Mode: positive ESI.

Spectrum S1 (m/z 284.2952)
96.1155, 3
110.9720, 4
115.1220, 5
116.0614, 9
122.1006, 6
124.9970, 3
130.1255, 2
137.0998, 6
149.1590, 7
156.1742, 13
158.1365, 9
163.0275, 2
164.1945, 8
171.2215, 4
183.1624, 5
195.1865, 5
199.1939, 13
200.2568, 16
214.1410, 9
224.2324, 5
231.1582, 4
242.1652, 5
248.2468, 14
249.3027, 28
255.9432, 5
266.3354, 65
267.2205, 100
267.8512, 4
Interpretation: Tentative composition C18H38NO+. Much of the strong signal is not assigned to this ion. Observed at 33.2 min.

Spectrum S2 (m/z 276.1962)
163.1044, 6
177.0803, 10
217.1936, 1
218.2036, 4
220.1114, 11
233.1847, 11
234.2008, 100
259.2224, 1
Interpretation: The ion is C17H26NO2+. A better scan would help confirm this. Much of the strong signal is not assigned to this ion. Observed at 33.4 min.

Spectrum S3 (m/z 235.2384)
96.1138, 1
96.1193, 1
101.0712, 1
104.9830, 1
118.1229, 100 [C6H16NO+]
132.1386, 7 [C7H18NO+]
154.8130, 1
165.1672, 1
172.8297, 1
184.8674, 1
198.1691, 1
216.8114, 1
227.9559, 1
228.0432, 1
Interpretation: Tentative composition C12H31N2O2+. Observed at 33.4 min.

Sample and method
Sample origin: Homo sapiens
Mass spectrometer: LTQ Orbitrap Velos
Preparation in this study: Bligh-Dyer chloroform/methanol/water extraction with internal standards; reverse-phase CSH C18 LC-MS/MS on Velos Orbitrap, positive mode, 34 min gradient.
Treatment: SARS-CoV-2 infection (USA-WA1/2020)
Strain: HEK293T-ACE2
Material: cells
Dataset: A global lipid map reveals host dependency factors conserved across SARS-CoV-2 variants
